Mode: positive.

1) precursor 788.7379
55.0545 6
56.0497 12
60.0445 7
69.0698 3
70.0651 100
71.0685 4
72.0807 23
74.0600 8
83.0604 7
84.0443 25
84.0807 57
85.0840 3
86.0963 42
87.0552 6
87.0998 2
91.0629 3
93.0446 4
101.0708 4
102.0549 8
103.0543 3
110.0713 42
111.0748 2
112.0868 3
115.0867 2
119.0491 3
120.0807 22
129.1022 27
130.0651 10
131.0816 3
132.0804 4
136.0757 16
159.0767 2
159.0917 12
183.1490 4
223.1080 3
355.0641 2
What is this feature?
By mass alone: 159.0917 C10H11N2+, 136.0757 C8H10NO+, 130.0651 C9H8N+, 110.0713 C5H8N3+, 102.0549 C4H8NO2+, 87.0552 C3H7N2O+, 86.0963 C5H12N+, 84.0807 C5H10N+, 84.0443 C4H6NO+, 83.0604 C4H7N2+, 74.0600 C3H8NO+, 72.0807 C4H10N+, 70.0651 C4H8N+, 60.0445 C2H6NO+, 56.0497 C3H6N+, 55.0545 C4H7+. It comes off at 4.8 min.

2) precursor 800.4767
55.0545 5 C4H7+
56.0497 12
60.0446 6
69.0699 4
70.0288 2
70.0651 100
71.0684 4
72.0807 20
74.0600 6
83.0603 9
84.0444 27
84.0807 58
85.0840 3
86.0963 37
87.0553 5
88.0392 2
93.0447 5
101.0709 4
102.0550 7
103.0539 3
110.0713 46
112.0869 2
115.0866 3
119.0490 2
120.0808 19
127.0865 2
129.1022 29
130.0651 11
131.0815 4
132.0807 5
136.0757 14
159.0770 2
159.0918 11
170.0600 2
183.1488 3
223.1076 2
Which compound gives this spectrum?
Ion formula probably C41H70NO14+. A better scan would help confirm this. It comes off at 4.8 min.

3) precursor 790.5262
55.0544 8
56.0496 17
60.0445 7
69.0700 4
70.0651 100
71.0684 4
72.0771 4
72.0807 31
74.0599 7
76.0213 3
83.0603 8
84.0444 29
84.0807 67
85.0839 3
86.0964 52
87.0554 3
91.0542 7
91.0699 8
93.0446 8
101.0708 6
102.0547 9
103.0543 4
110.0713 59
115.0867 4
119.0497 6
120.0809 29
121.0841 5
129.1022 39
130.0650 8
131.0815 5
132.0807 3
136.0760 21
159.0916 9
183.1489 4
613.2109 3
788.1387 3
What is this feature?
By mass alone: 159.0916 C10H11N2+, 136.0760 C8H10NO+, 131.0815 C5H11N2O2+, 130.0650 C9H8N+, 110.0713 C5H8N3+, 102.0547 C4H8NO2+, 101.0708 C4H9N2O+, 93.0446 C5H5N2+, 91.0542 C7H7+, 86.0964 C5H12N+, 84.0807 C5H10N+, 84.0444 C4H6NO+, 83.0603 C4H7N2+, 74.0599 C3H8NO+, 72.0807 C4H10N+, 70.0651 C4H8N+, 60.0445 C2H6NO+, 56.0496 C3H6N+, 55.0544 C4H7+. It comes off at 4.8 min.

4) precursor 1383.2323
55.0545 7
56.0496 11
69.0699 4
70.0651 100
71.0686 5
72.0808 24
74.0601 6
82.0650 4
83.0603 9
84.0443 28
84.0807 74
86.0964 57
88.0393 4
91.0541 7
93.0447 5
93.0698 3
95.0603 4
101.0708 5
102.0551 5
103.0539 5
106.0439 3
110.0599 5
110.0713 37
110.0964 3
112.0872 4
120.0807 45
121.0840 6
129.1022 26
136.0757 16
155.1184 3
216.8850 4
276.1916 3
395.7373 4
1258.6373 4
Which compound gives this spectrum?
By mass alone: 136.0757 C8H10NO+, 110.0713 C5H8N3+, 101.0708 C4H9N2O+, 91.0541 C7H7+, 86.0964 C5H12N+, 84.0807 C5H10N+, 84.0443 C4H6NO+, 83.0603 C4H7N2+, 74.0601 C3H8NO+, 72.0808 C4H10N+, 70.0651 C4H8N+, 56.0496 C3H6N+, 55.0545 C4H7+. It comes off at 4.8 min.

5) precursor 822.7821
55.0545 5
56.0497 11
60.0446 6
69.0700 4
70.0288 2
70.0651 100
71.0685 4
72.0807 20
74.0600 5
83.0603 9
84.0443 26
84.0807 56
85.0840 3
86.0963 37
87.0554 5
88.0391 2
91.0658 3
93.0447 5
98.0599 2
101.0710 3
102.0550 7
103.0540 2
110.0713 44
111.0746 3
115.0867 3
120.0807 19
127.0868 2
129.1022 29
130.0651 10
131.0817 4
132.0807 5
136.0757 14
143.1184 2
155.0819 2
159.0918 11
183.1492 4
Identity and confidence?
By mass alone: 159.0918 C10H11N2+, 136.0757 C8H10NO+, 130.0651 C9H8N+, 110.0713 C5H8N3+, 102.0550 C4H8NO2+, 93.0447 C5H5N2+, 86.0963 C5H12N+, 84.0807 C5H10N+, 84.0443 C4H6NO+, 83.0603 C4H7N2+, 74.0600 C3H8NO+, 72.0807 C4H10N+, 70.0651 C4H8N+, 60.0446 C2H6NO+, 56.0497 C3H6N+. It comes off at 4.8 min.

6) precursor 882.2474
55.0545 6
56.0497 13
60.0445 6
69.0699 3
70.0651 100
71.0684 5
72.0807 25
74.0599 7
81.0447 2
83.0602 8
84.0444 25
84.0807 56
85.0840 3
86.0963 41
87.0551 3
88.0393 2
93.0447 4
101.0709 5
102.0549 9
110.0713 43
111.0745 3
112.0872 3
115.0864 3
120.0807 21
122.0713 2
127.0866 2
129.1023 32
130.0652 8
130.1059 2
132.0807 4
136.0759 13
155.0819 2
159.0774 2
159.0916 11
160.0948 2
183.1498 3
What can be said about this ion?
By mass alone: 159.0916 C10H11N2+, 136.0759 C8H10NO+, 130.0652 C9H8N+, 110.0713 C5H8N3+, 102.0549 C4H8NO2+, 86.0963 C5H12N+, 84.0807 C5H10N+, 84.0444 C4H6NO+, 83.0602 C4H7N2+, 74.0599 C3H8NO+, 72.0807 C4H10N+, 70.0651 C4H8N+, 60.0445 C2H6NO+, 56.0497 C3H6N+, 55.0545 C4H7+. It comes off at 4.8 min.

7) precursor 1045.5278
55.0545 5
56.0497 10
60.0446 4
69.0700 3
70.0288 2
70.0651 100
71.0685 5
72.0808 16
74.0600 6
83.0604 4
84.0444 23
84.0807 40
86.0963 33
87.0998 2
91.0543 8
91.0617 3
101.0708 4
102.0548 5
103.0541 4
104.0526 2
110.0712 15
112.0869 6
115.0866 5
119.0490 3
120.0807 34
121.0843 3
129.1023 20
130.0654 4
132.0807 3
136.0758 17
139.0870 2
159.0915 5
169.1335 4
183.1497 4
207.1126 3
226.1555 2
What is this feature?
By mass alone: 136.0758 C8H10NO+, 112.0869 C5H10N3+, 110.0712 C5H8N3+, 102.0548 C4H8NO2+, 91.0543 C7H7+, 86.0963 C5H12N+, 84.0807 C5H10N+, 84.0444 C4H6NO+, 74.0600 C3H8NO+, 72.0808 C4H10N+, 70.0651 C4H8N+, 56.0497 C3H6N+. It comes off at 4.9 min.

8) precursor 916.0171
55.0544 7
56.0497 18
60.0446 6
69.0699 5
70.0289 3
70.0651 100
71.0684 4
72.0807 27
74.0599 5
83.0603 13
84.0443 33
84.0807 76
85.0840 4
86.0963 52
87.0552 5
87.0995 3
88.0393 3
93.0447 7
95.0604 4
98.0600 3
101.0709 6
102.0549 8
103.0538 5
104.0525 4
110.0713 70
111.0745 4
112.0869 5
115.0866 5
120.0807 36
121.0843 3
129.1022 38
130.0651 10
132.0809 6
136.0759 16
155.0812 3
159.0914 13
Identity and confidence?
By mass alone: 159.0914 C10H11N2+, 136.0759 C8H10NO+, 132.0809 C9H10N+, 130.0651 C9H8N+, 115.0866 C5H11N2O+, 110.0713 C5H8N3+, 102.0549 C4H8NO2+, 101.0709 C4H9N2O+, 93.0447 C5H5N2+, 87.0552 C3H7N2O+, 86.0963 C5H12N+, 84.0807 C5H10N+, 84.0443 C4H6NO+, 83.0603 C4H7N2+, 72.0807 C4H10N+, 70.0651 C4H8N+, 60.0446 C2H6NO+, 56.0497 C3H6N+, 55.0544 C4H7+. It comes off at 4.9 min.

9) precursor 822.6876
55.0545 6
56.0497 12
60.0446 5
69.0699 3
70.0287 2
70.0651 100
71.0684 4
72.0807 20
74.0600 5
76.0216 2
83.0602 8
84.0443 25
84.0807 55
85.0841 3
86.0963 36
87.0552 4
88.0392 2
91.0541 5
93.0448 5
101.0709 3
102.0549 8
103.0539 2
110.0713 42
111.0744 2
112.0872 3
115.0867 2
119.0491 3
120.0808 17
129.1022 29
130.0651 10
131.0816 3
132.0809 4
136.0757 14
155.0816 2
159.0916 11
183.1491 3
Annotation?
By mass alone: 159.0916 C10H11N2+, 136.0757 C8H10NO+, 130.0651 C9H8N+, 110.0713 C5H8N3+, 102.0549 C4H8NO2+, 91.0541 C7H7+, 86.0963 C5H12N+, 84.0807 C5H10N+, 84.0443 C4H6NO+, 83.0602 C4H7N2+, 74.0600 C3H8NO+, 72.0807 C4H10N+, 70.0651 C4H8N+, 56.0497 C3H6N+, 55.0545 C4H7+. It comes off at 4.9 min.

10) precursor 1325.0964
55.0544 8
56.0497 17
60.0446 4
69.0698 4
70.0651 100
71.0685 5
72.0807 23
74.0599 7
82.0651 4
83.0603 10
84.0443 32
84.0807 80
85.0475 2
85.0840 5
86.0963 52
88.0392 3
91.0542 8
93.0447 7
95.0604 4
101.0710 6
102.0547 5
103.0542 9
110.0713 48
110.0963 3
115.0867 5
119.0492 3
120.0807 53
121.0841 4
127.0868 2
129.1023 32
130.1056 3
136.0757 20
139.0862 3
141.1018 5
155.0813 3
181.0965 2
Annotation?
By mass alone: 136.0757 C8H10NO+, 110.0713 C5H8N3+, 103.0542 C8H7+, 102.0547 C4H8NO2+, 101.0710 C4H9N2O+, 93.0447 C5H5N2+, 91.0542 C7H7+, 86.0963 C5H12N+, 84.0807 C5H10N+, 84.0443 C4H6NO+, 83.0603 C4H7N2+, 74.0599 C3H8NO+, 72.0807 C4H10N+, 70.0651 C4H8N+, 56.0497 C3H6N+, 55.0544 C4H7+. It comes off at 4.9 min.

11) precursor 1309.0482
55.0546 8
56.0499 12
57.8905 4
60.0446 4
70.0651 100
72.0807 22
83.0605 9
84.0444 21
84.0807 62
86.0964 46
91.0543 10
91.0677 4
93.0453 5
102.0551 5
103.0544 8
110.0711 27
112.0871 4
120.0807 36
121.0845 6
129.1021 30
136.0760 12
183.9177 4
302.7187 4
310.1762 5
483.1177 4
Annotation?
By mass alone: 136.0760 C8H10NO+, 110.0711 C5H8N3+, 103.0544 C8H7+, 91.0543 C7H7+, 86.0964 C5H12N+, 84.0807 C5H10N+, 84.0444 C4H6NO+, 83.0605 C4H7N2+, 72.0807 C4H10N+, 70.0651 C4H8N+, 56.0499 C3H6N+, 55.0546 C4H7+. It comes off at 4.9 min.

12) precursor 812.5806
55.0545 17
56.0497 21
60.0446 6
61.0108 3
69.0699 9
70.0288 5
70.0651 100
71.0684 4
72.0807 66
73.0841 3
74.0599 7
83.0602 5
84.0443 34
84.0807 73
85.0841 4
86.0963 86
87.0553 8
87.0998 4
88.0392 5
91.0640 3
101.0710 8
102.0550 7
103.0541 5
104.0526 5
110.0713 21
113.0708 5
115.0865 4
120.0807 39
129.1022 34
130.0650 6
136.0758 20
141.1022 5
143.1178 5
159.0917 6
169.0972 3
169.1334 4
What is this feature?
By mass alone: 159.0917 C10H11N2+, 141.1022 C7H13N2O+, 136.0758 C8H10NO+, 130.0650 C9H8N+, 110.0713 C5H8N3+, 102.0550 C4H8NO2+, 101.0710 C4H9N2O+, 88.0392 C3H6NO2+, 87.0553 C3H7N2O+, 86.0963 C5H12N+, 84.0807 C5H10N+, 84.0443 C4H6NO+, 83.0602 C4H7N2+, 74.0599 C3H8NO+, 72.0807 C4H10N+, 70.0651 C4H8N+, 69.0699 C5H9+, 60.0446 C2H6NO+, 56.0497 C3H6N+, 55.0545 C4H7+. It comes off at 4.9 min.

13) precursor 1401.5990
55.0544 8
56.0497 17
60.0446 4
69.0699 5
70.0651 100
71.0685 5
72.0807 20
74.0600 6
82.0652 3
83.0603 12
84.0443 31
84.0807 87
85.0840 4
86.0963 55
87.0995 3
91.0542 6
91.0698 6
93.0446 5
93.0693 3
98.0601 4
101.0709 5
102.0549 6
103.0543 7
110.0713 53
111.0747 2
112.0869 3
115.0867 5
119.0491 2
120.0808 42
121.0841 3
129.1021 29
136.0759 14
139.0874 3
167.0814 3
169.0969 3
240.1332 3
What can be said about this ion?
By mass alone: 136.0759 C8H10NO+, 115.0867 C5H11N2O+, 110.0713 C5H8N3+, 103.0543 C8H7+, 102.0549 C4H8NO2+, 101.0709 C4H9N2O+, 91.0542 C7H7+, 86.0963 C5H12N+, 84.0807 C5H10N+, 84.0443 C4H6NO+, 83.0603 C4H7N2+, 74.0600 C3H8NO+, 72.0807 C4H10N+, 70.0651 C4H8N+, 69.0699 C5H9+, 56.0497 C3H6N+, 55.0544 C4H7+. It comes off at 4.9 min.

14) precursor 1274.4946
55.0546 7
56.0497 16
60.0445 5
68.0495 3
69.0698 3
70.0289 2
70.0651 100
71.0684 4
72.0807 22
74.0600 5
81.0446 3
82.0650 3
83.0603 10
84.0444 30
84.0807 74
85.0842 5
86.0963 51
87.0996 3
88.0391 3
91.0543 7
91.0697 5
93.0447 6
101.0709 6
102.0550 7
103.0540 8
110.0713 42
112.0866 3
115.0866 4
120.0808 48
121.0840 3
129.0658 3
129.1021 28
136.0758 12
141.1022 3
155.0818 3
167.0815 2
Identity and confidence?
By mass alone: 136.0758 C8H10NO+, 110.0713 C5H8N3+, 103.0540 C8H7+, 102.0550 C4H8NO2+, 101.0709 C4H9N2O+, 93.0447 C5H5N2+, 91.0543 C7H7+, 86.0963 C5H12N+, 84.0807 C5H10N+, 84.0444 C4H6NO+, 83.0603 C4H7N2+, 74.0600 C3H8NO+, 72.0807 C4H10N+, 70.0651 C4H8N+, 56.0497 C3H6N+, 55.0546 C4H7+. It comes off at 4.9 min.

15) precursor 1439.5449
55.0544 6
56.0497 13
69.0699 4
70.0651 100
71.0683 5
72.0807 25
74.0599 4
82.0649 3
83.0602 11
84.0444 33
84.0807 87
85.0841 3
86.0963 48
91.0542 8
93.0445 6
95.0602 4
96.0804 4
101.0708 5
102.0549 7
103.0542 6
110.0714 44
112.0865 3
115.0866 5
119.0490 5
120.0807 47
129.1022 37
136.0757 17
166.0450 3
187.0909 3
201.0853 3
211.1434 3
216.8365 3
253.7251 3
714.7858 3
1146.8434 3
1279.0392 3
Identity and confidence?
By mass alone: 136.0757 C8H10NO+, 115.0866 C5H11N2O+, 110.0714 C5H8N3+, 103.0542 C8H7+, 102.0549 C4H8NO2+, 93.0445 C5H5N2+, 91.0542 C7H7+, 86.0963 C5H12N+, 84.0807 C5H10N+, 84.0444 C4H6NO+, 83.0602 C4H7N2+, 72.0807 C4H10N+, 70.0651 C4H8N+, 56.0497 C3H6N+, 55.0544 C4H7+. It comes off at 4.9 min.

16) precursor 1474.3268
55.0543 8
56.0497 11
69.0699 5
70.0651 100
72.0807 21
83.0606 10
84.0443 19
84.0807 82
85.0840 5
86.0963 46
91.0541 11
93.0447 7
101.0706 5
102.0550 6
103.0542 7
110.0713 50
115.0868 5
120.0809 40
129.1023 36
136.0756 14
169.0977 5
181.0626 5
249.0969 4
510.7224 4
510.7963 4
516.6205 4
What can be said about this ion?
By mass alone: 136.0756 C8H10NO+, 115.0868 C5H11N2O+, 110.0713 C5H8N3+, 103.0542 C8H7+, 102.0550 C4H8NO2+, 93.0447 C5H5N2+, 91.0541 C7H7+, 86.0963 C5H12N+, 84.0807 C5H10N+, 84.0443 C4H6NO+, 83.0606 C4H7N2+, 72.0807 C4H10N+, 70.0651 C4H8N+, 69.0699 C5H9+, 56.0497 C3H6N+, 55.0543 C4H7+. It comes off at 4.9 min.

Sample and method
Organism: Mus musculus
Instrument: Q Exactive
Preparation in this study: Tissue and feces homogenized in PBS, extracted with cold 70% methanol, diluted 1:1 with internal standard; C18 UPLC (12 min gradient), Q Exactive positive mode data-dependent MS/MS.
Extract: 70% methanol
Material: liver
Title: BAAT knockout mouse metabolome
